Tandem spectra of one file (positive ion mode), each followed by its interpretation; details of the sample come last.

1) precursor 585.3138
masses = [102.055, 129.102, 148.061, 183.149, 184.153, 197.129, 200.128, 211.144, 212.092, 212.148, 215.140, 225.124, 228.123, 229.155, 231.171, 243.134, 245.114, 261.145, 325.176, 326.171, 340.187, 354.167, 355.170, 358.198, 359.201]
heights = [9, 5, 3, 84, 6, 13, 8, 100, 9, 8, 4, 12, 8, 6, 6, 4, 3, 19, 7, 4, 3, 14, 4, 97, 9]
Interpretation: Low-mass fragments fit 102.055 C4H8NO2+. Candidate ion formulas, none certain: C27H45N4O10+ 0.12. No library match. Retention 228 s.

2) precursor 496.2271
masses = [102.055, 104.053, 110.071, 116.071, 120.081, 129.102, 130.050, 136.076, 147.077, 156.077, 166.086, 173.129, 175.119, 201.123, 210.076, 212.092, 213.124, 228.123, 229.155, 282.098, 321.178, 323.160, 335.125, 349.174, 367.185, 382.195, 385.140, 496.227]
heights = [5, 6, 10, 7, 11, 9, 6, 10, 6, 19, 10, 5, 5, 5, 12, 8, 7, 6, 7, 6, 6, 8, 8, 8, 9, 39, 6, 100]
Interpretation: Neutral losses: C5H7NO3 to 367.185. Low-mass fragments fit 173.129 C8H17N2O2+, 156.077 C6H10N3O2+, 147.077 C5H11N2O3+, 136.076 C8H10NO+, 130.050 C5H8NO3+, 116.071 C5H10NO2+, 110.071 C5H8N3+, 102.055 C4H8NO2+. Commonly read as 136.076 (tyrosine immonium), 110.071 (histidine immonium), though other structures fit. Candidate ion formulas, none certain: C23H34N3O9+ 0.12. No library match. Retention 187 s.

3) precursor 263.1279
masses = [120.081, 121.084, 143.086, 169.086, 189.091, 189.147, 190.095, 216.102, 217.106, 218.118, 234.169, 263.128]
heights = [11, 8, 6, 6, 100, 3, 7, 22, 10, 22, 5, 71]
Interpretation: Low-mass fragments fit 143.086 C11H11+. Candidate ion formulas, none certain: C15H19O4+ 0.11. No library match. Retention 230 s.

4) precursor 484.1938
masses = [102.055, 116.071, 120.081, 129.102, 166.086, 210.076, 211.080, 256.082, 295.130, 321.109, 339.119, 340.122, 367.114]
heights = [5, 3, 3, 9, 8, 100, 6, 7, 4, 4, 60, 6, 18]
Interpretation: Low-mass fragments fit 102.055 C4H8NO2+. Candidate ion formulas, none certain: C22H34N3O5S2+ 0.35. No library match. Retention 187 s.

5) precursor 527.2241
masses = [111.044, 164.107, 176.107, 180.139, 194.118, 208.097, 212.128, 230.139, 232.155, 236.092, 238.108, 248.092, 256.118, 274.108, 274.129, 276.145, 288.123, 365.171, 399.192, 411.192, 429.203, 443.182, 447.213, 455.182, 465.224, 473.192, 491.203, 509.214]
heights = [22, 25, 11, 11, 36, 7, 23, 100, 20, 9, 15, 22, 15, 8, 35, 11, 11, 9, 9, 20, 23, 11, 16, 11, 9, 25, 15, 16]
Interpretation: Neutral losses: H2O to 509.214, 2 H2O to 491.203, 3 H2O to 473.192. Candidate ion formulas, none certain: C24H35N2O11+ 0.81. If right, neutral C24H34N2O11, [M+H]+. Assuming C24H35N2O11+: peaks explained: 509.214 C24H33N2O10+, 491.203 C24H31N2O9+, 473.192 C24H29N2O8+, 465.224 C23H33N2O8+, 455.182 C24H27N2O7+, 447.213 C23H31N2O7+, 443.182 C23H27N2O7+, 429.203 C23H29N2O6+, 411.192 C23H27N2O5+, 399.192 C22H27N2O5+, 365.171 C18H25N2O6+, 288.123 C16H18NO4+, 276.145 C12H22NO6+, 274.129 C12H20NO6+, 274.108 C15H16NO4+, 256.118 C12H18NO5+, 248.092 C13H14NO4+, 238.108 C12H16NO4+, 236.092 C12H14NO4+, 232.155 C11H22NO4+, 230.139 C11H20NO4+, 212.128 C11H18NO3+, 208.097 C11H14NO3+, 194.118 C11H16NO2+, 180.139 C11H18NO+, 176.107 C11H14NO+, 164.107 C10H14NO+, 111.044 C6H7O2+. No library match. Retention 165 s.

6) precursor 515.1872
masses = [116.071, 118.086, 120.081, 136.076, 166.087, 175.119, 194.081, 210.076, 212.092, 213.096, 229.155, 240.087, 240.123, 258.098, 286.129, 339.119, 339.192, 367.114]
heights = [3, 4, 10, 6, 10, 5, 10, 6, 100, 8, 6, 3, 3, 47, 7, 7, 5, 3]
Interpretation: Ion C22H31N2O12+, likely [2M+H]+ of C11H15NO6; structure open. Another ion of the same compound would help confirm this. Retention 212 s.
Fragment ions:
- m/z 118.086 C5H12NO2+
- m/z 136.076 C8H10NO+
- m/z 166.087 C9H12NO2+
- m/z 194.081 C10H12NO3+
- m/z 210.076 C10H12NO4+
- m/z 212.092 C10H14NO4+
- m/z 229.155 C11H21N2O3+
- m/z 258.098 C11H16NO6+
- m/z 286.129 C13H20NO6+
- m/z 339.119 C15H19N2O7+
- m/z 339.192 C17H27N2O5+

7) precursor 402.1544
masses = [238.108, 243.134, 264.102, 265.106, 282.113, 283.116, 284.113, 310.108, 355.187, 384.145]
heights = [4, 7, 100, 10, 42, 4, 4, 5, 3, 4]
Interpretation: Tentative composition C21H24NO7+. Retention 219 s.
Fragment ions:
- m/z 264.102 C17H14NO2+
- m/z 282.113 C17H16NO3+
- m/z 284.113 C13H18NO6+
- m/z 310.108 C18H16NO4+ (loss of C3H8O3)
- m/z 384.145 C21H22NO6+ (loss of H2O)

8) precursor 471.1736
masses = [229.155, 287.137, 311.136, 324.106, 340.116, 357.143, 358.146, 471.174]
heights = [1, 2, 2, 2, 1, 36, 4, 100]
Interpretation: Ion C22H28N2NaO8+, likely [M+Na]+ of C22H28N2O8; structure open. This scan alone may not settle the call. Retention 249 s.
Fragment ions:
- m/z 287.137 C14H20N2NaO3+
- m/z 311.136 C16H20N2NaO3+
- m/z 324.106 C13H19NNaO7+
- m/z 357.143 C17H22N2NaO5+
- m/z 471.174 C22H28N2NaO8+ (precursor)

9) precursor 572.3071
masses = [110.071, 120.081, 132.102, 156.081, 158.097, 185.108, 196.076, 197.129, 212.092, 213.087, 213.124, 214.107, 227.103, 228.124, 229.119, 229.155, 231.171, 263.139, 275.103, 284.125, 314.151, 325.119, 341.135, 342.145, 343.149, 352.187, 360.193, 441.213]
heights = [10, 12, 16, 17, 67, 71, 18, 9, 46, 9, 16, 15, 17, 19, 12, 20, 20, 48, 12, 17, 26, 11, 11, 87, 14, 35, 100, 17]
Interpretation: Ion C29H42N5O7+, likely [M+H]+ of C29H41N5O7; structure open. This scan alone may not settle the call. Retention 236 s.
Fragment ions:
- m/z 110.071 C5H8N3+
- m/z 132.102 C6H14NO2+
- m/z 156.081 C11H10N+
- m/z 158.097 C11H12N+
- m/z 185.108 C12H13N2+
- m/z 196.076 C13H10NO+
- m/z 197.129 C10H17N2O2+
- m/z 212.092 C10H14NO4+
- m/z 213.087 C9H13N2O4+
- m/z 213.124 C10H17N2O3+
- m/z 214.107 C10H16NO4+
- m/z 227.103 C10H15N2O4+
- m/z 229.119 C10H17N2O4+
- m/z 229.155 C11H21N2O3+
- m/z 231.171 C11H23N2O3+
- m/z 263.139 C14H19N2O3+
- m/z 275.103 C14H15N2O4+
- m/z 284.125 C12H18N3O5+
- m/z 314.151 C17H20N3O3+
- m/z 325.119 C18H17N2O4+
- m/z 341.135 C15H21N2O7+
- m/z 342.145 C18H20N3O4+
- m/z 352.187 C17H26N3O5+
- m/z 360.193 C19H26N3O4+
- m/z 441.213 C23H29N4O5+

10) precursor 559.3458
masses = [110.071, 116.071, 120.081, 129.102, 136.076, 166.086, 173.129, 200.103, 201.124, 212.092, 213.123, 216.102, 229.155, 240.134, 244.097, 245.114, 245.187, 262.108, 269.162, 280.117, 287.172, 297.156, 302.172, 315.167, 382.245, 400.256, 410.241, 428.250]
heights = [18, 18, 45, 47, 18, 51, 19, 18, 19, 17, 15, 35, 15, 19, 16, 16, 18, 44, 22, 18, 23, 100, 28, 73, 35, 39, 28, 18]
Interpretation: Tentative composition C25H47N6O8+. Retention 182 s.
Fragment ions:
- m/z 110.071 C5H8N3+
- m/z 116.071 C5H10NO2+
- m/z 136.076 C8H10NO+
- m/z 166.086 C9H12NO2+
- m/z 173.129 C8H17N2O2+
- m/z 200.103 C8H14N3O3+
- m/z 201.124 C9H17N2O3+
- m/z 213.123 C10H17N2O3+
- m/z 216.102 C13H14NO2+
- m/z 229.155 C11H21N2O3+
- m/z 240.134 C11H18N3O3+
- m/z 244.097 C14H14NO3+
- m/z 245.114 C10H17N2O5+
- m/z 245.187 C12H25N2O3+
- m/z 269.162 C12H21N4O3+
- m/z 280.117 C14H18NO5+
- m/z 287.172 C12H23N4O4+
- m/z 297.156 C13H21N4O4+
- m/z 302.172 C13H24N3O5+
- m/z 315.167 C13H23N4O5+
- m/z 400.256 C18H34N5O5+
- m/z 410.241 C19H32N5O5+
- m/z 428.250 C19H34N5O6+

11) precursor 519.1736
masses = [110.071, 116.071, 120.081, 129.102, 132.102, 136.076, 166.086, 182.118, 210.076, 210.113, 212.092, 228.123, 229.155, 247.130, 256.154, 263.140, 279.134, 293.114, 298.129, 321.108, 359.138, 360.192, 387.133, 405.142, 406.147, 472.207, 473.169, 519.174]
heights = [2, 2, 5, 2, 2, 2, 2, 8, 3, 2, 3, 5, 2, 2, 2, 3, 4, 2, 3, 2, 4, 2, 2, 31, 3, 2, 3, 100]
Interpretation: Ion C26H28N2NaO8+, likely [M+Na]+ of C26H28N2O8; structure open. Another ion of the same compound would help confirm this. Retention 239 s.
Fragment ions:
- m/z 116.071 C5H10NO2+
- m/z 132.102 C6H14NO2+
- m/z 136.076 C8H10NO+
- m/z 166.086 C9H12NO2+
- m/z 182.118 C10H16NO2+
- m/z 210.076 C10H12NO4+
- m/z 210.113 C11H16NO3+
- m/z 212.092 C10H14NO4+
- m/z 228.123 C11H18NO4+
- m/z 229.155 C11H21N2O3+
- m/z 256.154 C13H22NO4+
- m/z 263.140 C14H19N2O3+
- m/z 279.134 C14H19N2O4+
- m/z 298.129 C14H20NO6+
- m/z 321.108 C15H17N2O6+
- m/z 359.138 C20H20N2NaO3+
- m/z 387.133 C21H20N2NaO4+
- m/z 405.142 C21H22N2NaO5+
- m/z 473.169 C25H26N2NaO6+ (loss of CH2O2)
- m/z 519.174 C26H28N2NaO8+ (precursor)

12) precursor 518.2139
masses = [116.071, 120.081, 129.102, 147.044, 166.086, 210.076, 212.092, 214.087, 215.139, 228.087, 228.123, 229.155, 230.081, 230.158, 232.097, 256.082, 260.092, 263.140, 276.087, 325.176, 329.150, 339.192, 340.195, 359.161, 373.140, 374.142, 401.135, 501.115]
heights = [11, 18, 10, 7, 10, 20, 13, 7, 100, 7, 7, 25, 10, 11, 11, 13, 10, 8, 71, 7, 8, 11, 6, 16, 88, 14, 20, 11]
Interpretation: Low-mass fragments fit 116.071 C5H10NO2+. Candidate ion formulas, none certain: C25H32N3O9+ 0.34; C26H36N3O4S2+ 0.10. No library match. Retention 218 s.

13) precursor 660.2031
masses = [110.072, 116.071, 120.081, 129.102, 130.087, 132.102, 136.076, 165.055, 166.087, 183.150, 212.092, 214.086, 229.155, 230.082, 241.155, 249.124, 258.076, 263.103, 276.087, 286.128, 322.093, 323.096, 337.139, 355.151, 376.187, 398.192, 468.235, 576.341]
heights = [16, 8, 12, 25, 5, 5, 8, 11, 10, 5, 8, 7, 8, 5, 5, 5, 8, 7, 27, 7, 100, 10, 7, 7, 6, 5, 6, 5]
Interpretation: Ion C30H34N3O14+, likely [2M+NH4]+ of C15H15NO7; structure open. Another ion of the same compound would help confirm this. Retention 185 s.
Fragment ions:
- m/z 110.072 C5H8N3+
- m/z 116.071 C5H10NO2+
- m/z 130.087 C6H12NO2+
- m/z 132.102 C6H14NO2+
- m/z 136.076 C8H10NO+
- m/z 165.055 C9H9O3+
- m/z 166.087 C9H12NO2+
- m/z 183.150 C10H19N2O+
- m/z 212.092 C10H14NO4+
- m/z 214.086 C13H12NO2+
- m/z 229.155 C11H21N2O3+
- m/z 230.082 C13H12NO3+
- m/z 241.155 C12H21N2O3+
- m/z 249.124 C13H17N2O3+
- m/z 258.076 C14H12NO4+
- m/z 263.103 C13H15N2O4+
- m/z 276.087 C14H14NO5+
- m/z 286.128 C13H20NO6+
- m/z 322.093 C15H16NO7+
- m/z 337.139 C16H21N2O6+
- m/z 355.151 C16H23N2O7+
- m/z 376.187 C19H26N3O5+
- m/z 398.192 C18H28N3O7+

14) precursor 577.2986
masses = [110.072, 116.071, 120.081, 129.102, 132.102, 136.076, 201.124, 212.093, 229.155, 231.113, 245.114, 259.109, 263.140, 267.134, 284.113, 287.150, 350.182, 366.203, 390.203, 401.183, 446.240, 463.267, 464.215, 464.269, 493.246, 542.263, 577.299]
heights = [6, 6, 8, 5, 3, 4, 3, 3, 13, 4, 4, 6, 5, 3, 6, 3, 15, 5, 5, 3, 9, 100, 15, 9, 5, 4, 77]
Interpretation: Low-mass fragments fit 116.071 C5H10NO2+, 110.072 C5H8N3+. Formula: undetermined. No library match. Retention 194 s.

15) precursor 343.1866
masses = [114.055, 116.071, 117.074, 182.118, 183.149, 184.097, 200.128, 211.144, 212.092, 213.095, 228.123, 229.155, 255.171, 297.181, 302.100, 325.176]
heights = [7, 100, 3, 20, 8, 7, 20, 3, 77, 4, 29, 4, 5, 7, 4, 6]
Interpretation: Ion C16H27N2O6+, likely [M+H]+ of C16H26N2O6; structure open. This scan alone may not settle the call. Retention 182 s.
Fragment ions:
- m/z 114.055 C5H8NO2+
- m/z 116.071 C5H10NO2+
- m/z 182.118 C10H16NO2+
- m/z 183.149 C10H19N2O+
- m/z 184.097 C9H14NO3+
- m/z 200.128 C10H18NO3+
- m/z 212.092 C10H14NO4+
- m/z 228.123 C11H18NO4+
- m/z 229.155 C11H21N2O3+
- m/z 255.171 C13H23N2O3+ (loss of C3H4O3)
- m/z 297.181 C15H25N2O4+ (loss of CH2O2)
- m/z 325.176 C16H25N2O5+ (loss of H2O)

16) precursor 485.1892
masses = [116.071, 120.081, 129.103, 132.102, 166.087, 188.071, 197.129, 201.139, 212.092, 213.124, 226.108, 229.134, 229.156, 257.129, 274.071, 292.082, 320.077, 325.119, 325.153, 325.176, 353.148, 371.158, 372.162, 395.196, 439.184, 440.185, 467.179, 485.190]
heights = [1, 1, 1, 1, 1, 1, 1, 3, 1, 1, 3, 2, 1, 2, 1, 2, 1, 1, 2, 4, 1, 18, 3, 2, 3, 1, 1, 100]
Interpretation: Ion C23H30N2NaO8+, likely [M+Na]+ of C23H30N2O8; structure open. Another ion of the same compound would help confirm this. Retention 224 s.
Fragment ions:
- m/z 116.071 C5H10NO2+
- m/z 166.087 C9H12NO2+
- m/z 188.071 C11H10NO2+
- m/z 197.129 C10H17N2O2+
- m/z 201.139 C13H17N2+
- m/z 212.092 C10H14NO4+
- m/z 226.108 C11H16NO4+
- m/z 229.134 C14H17N2O+
- m/z 257.129 C15H17N2O2+
- m/z 274.071 C14H12NO5+
- m/z 292.082 C14H14NO6+
- m/z 320.077 C15H14NO7+
- m/z 325.153 C17H22N2NaO3+
- m/z 353.148 C18H22N2NaO4+
- m/z 371.158 C18H24N2NaO5+
- m/z 439.184 C22H28N2NaO6+ (loss of CH2O2)
- m/z 467.179 C23H28N2NaO7+ (loss of H2O)
- m/z 485.190 C23H30N2NaO8+ (precursor)

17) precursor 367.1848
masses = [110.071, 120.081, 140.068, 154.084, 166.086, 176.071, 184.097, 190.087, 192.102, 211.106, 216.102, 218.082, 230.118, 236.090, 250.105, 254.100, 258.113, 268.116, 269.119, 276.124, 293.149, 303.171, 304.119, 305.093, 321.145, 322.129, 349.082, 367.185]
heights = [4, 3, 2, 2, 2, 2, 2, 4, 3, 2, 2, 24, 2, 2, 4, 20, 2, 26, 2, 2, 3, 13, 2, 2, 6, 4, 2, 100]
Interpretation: Ion C16H28N2NaO6+, likely [M+Na]+ of C16H28N2O6; structure open. This scan alone may not settle the call. Retention 218 s.
Fragment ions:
- m/z 140.068 C5H11NNaO2+
- m/z 154.084 C6H13NNaO2+
- m/z 166.086 C9H12NO2+
- m/z 176.071 C10H10NO2+
- m/z 184.097 C9H14NO3+
- m/z 190.087 C11H12NO2+
- m/z 192.102 C11H14NO2+
- m/z 211.106 C8H16N2NaO3+
- m/z 216.102 C13H14NO2+
- m/z 230.118 C14H16NO2+
- m/z 236.090 C10H15NNaO4+
- m/z 250.105 C11H17NNaO4+
- m/z 254.100 C10H17NNaO5+
- m/z 258.113 C15H16NO3+
- m/z 268.116 C11H19NNaO5+ (loss of C5H9NO)
- m/z 276.124 C15H18NO4+ (loss of CH10NNaO2)
- m/z 293.149 C15H21N2O4+ (loss of CH7NaO2)
- m/z 367.185 C16H28N2NaO6+ (precursor)

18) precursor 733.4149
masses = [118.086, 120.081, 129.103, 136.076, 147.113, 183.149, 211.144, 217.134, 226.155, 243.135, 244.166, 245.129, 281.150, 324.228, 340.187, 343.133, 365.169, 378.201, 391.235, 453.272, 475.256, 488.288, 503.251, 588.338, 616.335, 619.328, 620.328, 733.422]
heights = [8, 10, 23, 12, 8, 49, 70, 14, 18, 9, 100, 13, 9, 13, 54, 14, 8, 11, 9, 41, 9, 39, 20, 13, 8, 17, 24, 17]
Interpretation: Ion C36H57N6O10+, likely [M+H]+ of C36H56N6O10; structure open. Retention 198 s.
Fragment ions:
- m/z 118.086 C5H12NO2+
- m/z 136.076 C8H10NO+
- m/z 147.113 C6H15N2O2+
- m/z 183.149 C10H19N2O+
- m/z 211.144 C11H19N2O2+
- m/z 217.134 C13H17N2O+
- m/z 226.155 C11H20N3O2+
- m/z 244.166 C11H22N3O3+
- m/z 245.129 C14H17N2O2+
- m/z 324.228 C17H30N3O3+
- m/z 340.187 C16H26N3O5+
- m/z 343.133 C23H19O3+
- m/z 391.235 C20H31N4O4+
- m/z 503.251 C25H35N4O7+
- m/z 588.338 C30H46N5O7+
- m/z 616.335 C31H46N5O8+
- m/z 619.328 C35H45N3O7+•
- m/z 620.328 C30H46N5O9+
- m/z 733.422 C36H57N6O10+ (precursor)

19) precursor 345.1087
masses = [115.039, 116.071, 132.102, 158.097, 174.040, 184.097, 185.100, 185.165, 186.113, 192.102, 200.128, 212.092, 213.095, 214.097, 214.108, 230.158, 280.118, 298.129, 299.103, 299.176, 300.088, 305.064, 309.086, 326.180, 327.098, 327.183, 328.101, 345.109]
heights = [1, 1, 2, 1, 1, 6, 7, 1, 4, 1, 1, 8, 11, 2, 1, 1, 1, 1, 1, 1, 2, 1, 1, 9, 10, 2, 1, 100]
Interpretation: Tentative composition C17H17N2O6+. This scan alone may not settle the call. Retention 194 s.

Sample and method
Source: Bradyrhizobium sp. CF659
Acquired on: Q Exactive
Extract: methanol-water (1:1)
Medium: R2A
Strain: Bradyrhizobium sp. CF659
Material: culture supernatant
Method: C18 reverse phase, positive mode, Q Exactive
Dataset: Populus trees 153 microbial isolates
Keywords: Populus tree, Plant-microbiome
